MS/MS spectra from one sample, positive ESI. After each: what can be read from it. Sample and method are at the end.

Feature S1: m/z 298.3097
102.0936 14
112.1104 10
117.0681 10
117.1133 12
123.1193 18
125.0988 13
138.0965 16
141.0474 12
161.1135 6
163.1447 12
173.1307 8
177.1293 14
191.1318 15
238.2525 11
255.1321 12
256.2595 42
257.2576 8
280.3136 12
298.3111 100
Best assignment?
Best ion formula, uncertain: C19H40NO+. This scan alone may not settle the call. Much of the strong signal is not assigned to this ion. RT 519 s.

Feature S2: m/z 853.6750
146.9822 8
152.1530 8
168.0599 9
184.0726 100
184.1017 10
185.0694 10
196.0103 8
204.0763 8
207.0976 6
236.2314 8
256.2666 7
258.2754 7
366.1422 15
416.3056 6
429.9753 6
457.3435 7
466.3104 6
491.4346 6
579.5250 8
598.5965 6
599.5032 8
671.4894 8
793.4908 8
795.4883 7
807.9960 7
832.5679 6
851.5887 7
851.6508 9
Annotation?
Best ion formula, uncertain: C49H94N2O7P+. RT 525 s.
Peak formulas, by exact mass: m/z 599.5032 C39H67O4+; m/z 204.0763 C8H15NO3P+; m/z 185.0694 C11H9N2O+

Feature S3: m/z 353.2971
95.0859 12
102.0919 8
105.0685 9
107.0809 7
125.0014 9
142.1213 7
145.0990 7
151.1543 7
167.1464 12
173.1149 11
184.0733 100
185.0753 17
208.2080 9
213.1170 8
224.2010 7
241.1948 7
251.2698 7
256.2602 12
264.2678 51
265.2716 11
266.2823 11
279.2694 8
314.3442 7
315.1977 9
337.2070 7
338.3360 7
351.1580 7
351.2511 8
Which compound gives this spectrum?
Fragments with one fitting formula: 107.0809 C3H11N2O2+, 102.0919 C5H12NO+, 95.0859 C7H11+. RT 529 s.

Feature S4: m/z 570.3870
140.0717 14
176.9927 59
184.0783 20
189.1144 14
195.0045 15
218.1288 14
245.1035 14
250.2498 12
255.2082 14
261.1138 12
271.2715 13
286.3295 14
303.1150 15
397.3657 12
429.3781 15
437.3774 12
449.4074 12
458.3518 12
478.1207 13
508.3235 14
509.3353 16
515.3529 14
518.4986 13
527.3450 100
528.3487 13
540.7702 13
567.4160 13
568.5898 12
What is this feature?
Probably LPE O-24:2, C29H58NO6P, as [M+Na]+. Another ion of the same compound would help confirm this. RT 533 s.
Peak formulas, by exact mass: m/z 527.3450 C27H53NaO6P+ loss of C2H5N; m/z 509.3353 C27H51NaO5P+ loss of C2H7NO; m/z 449.4074 C26H58O3P+; m/z 397.3657 C25H49O3+; m/z 250.2498 C15H33NNa+; m/z 189.1144 C12H15NO+•

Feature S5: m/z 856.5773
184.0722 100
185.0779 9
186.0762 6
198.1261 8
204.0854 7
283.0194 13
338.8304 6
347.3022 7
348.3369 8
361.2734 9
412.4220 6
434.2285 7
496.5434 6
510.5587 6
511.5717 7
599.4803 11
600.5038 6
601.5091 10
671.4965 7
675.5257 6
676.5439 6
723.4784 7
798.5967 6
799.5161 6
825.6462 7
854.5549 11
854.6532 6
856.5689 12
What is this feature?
Probably PC 42:9, C50H82NO8P, as [M+H]+. RT 535 s.
Peak formulas, by exact mass: m/z 510.5587 C34H72NO+; m/z 496.5434 C33H70NO+; m/z 361.2734 C23H37O3+; m/z 204.0854 C8H14NO5+

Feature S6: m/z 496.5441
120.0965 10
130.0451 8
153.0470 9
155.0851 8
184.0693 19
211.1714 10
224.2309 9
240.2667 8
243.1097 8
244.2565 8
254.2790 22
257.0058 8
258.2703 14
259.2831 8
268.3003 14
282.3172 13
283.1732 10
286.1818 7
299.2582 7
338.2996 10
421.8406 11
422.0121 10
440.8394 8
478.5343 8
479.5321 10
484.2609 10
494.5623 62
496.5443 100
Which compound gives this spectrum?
Mass differences fit H2O to 478.5343. Fragments with one fitting formula: 155.0851 C12H11+. RT 540 s.

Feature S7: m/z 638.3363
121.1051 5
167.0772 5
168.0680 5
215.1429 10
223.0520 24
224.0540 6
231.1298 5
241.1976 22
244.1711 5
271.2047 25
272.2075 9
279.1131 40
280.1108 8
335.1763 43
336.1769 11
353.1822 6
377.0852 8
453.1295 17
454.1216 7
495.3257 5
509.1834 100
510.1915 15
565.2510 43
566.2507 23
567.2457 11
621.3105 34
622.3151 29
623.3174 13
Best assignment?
Best ion formula, uncertain: C33H54NO7P2+. RT 545 s.
Ranked candidates for C33H50O7P2 [M+NH4]+: 12% CC(C)(C)c1ccc(OP2OCC3(CO2)COP(=O)(Oc2ccc(C(C)(C)C)cc2C(C)(C)C)OC3)c(C(C)(C)C)c1; 88% something else
Peak formulas, by exact mass: m/z 622.3151 C33H52O7P2+•; m/z 621.3105 C33H51O7P2+ loss of NH3; m/z 567.2457 C28H43NO7P2+•; m/z 566.2507 C29H44O7P2+•; m/z 510.1915 C25H36O7P2+•; m/z 509.1834 C25H35O7P2+; m/z 280.1108 C21H14N+; m/z 271.2047 C19H27O+; m/z 215.1429 C15H19O+

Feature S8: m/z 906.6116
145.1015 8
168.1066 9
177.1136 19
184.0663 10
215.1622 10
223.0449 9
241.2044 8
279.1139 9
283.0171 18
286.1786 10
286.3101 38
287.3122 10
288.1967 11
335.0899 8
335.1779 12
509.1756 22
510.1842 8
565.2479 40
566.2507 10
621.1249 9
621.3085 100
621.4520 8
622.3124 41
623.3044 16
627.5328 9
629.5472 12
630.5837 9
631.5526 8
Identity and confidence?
Fragments with one fitting formula: 145.1015 C11H13+. RT 550 s.

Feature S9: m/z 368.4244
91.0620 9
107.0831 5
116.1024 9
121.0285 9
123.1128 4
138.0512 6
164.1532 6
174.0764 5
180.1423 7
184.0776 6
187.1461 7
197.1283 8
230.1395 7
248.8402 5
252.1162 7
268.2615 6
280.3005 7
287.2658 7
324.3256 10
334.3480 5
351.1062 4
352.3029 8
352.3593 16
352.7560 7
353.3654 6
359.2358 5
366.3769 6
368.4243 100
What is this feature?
Best ion formula, uncertain: C25H54N+. This scan alone may not settle the call. RT 551 s.

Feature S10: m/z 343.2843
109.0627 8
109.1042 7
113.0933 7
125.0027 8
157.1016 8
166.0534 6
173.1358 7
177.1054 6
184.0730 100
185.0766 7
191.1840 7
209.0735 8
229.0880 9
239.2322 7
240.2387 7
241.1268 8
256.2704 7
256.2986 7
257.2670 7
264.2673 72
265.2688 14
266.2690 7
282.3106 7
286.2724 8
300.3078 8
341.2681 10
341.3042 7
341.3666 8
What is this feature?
Tentative formulas, best first: C21H35N4+, score 0.11. RT 553 s.

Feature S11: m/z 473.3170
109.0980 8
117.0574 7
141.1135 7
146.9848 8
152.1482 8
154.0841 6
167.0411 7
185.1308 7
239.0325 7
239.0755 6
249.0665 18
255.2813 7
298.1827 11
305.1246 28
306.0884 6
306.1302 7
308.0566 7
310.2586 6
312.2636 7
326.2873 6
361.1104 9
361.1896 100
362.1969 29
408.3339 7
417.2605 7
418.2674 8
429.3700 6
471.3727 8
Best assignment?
Likely formula C29H45O3P ([M+H]+, ion C29H46O3P+). This scan alone may not settle the call. RT 557 s.
Ranked candidates for C29H45O3P [M+H]+: 20% CC(C)(C)c1ccc(OP(C)(=O)Oc2ccc(C(C)(C)C)cc2C(C)(C)C)c(C(C)(C)C)c1; 11% bis(2,4-ditert-butylphenyl) methyl phosphite, COP(Oc1ccc(C(C)(C)C)cc1C(C)(C)C)Oc1ccc(C(C)(C)C)cc1C(C)(C)C; 9% Cc1cc(C(C)(C)C)c(OP(O)Oc2ccc(C(C)(C)C)cc2C(C)(C)C)c(C(C)(C)C)c1; 60% something else
Peak formulas, by exact mass: m/z 362.1969 C21H31O3P+•; m/z 361.1896 C21H30O3P+; m/z 249.0665 C13H14O3P+; m/z 185.1308 C14H17+

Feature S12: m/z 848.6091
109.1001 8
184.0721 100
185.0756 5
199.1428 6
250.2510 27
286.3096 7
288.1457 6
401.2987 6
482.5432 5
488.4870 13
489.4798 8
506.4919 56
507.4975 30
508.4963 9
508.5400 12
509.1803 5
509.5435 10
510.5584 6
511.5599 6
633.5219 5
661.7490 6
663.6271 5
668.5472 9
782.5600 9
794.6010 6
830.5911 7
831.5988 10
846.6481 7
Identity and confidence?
Best ion formula, uncertain: C49H87NO8P+. This scan alone may not settle the call. RT 561 s.
Peak formulas, by exact mass: m/z 794.6010 C46H85NO7P+ loss of C3H2O; m/z 663.6271 C43H83O4+; m/z 510.5584 C34H72NO+; m/z 508.5400 C34H70NO+; m/z 506.4919 C33H64NO2+; m/z 286.3096 C18H40NO+; m/z 250.2510 C17H32N+; m/z 109.1001 C8H13+

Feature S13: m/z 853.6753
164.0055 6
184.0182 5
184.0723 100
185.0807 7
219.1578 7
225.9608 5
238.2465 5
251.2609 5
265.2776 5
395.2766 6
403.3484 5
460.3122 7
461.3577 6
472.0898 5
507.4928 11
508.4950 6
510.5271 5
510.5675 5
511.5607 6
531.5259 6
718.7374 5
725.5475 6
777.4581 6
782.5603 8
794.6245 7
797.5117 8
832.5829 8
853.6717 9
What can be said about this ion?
Best ion formula, uncertain: C49H94N2O7P+. RT 562 s.
Peak formulas, by exact mass: m/z 853.6717 C49H94N2O7P+ (precursor); m/z 725.5475 C42H78O7P+; m/z 507.4928 C37H63+; m/z 219.1578 C11H23O4+; m/z 185.0807 C9H13O4+

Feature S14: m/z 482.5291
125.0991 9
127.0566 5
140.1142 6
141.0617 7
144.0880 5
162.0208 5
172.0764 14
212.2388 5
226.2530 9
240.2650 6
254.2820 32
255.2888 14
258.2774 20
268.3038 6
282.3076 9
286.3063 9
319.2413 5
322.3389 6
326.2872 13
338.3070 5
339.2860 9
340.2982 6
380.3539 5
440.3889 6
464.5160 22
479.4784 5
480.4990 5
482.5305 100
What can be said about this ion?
Best ion formula, uncertain: C32H68NO+. This scan alone may not settle the call. RT 563 s.

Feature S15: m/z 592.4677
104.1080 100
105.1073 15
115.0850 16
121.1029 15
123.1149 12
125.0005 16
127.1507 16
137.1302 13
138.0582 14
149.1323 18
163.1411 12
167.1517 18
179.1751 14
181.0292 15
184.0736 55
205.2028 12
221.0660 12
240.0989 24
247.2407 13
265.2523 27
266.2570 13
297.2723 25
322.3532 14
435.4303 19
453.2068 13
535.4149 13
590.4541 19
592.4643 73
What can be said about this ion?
Best ion formula, uncertain: C32H67NO6P+. RT 574 s.

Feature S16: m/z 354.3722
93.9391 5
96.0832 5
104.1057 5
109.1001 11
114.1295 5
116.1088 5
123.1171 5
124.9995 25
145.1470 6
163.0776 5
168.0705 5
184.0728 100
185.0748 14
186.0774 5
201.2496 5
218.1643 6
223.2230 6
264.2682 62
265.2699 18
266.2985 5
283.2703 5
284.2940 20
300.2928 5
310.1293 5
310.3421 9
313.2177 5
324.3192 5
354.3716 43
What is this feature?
Fragments with one fitting formula: 123.1171 C9H15+, 109.1001 C8H13+. RT 578 s.

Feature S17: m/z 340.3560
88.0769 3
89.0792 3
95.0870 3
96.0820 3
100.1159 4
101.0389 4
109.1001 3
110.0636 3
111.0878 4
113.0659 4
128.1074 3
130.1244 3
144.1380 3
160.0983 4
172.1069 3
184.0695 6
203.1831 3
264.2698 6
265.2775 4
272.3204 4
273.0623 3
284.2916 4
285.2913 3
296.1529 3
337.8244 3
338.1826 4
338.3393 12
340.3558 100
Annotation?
Fragments with one fitting formula: 128.1074 C7H14NO+, 101.0389 C8H5+. RT 580 s.

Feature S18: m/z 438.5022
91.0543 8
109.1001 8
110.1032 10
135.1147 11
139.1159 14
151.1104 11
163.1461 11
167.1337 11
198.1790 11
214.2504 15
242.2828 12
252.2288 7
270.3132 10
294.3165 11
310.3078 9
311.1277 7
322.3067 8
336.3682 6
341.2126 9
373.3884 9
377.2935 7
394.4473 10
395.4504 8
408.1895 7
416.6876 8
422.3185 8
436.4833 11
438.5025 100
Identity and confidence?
Best ion formula, uncertain: C30H64N+. RT 591 s.

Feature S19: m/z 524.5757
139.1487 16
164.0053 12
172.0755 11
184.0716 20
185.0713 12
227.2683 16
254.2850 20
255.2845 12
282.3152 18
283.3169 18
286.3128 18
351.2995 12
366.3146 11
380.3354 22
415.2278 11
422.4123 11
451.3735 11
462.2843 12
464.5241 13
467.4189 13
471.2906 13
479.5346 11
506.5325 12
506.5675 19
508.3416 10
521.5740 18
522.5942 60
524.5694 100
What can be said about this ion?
Mass differences fit H2O to 506.5675. Fragments with one fitting formula: 139.1487 C10H19+. RT 595 s.

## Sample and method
Organism: Homo sapiens
Acquired on: maXis
Clinical group: cystic fibrosis
Material: cystic fibrosis sputum
Treatment: uncultured sputum
Dataset: WinCF pH Experiment Dec 2015
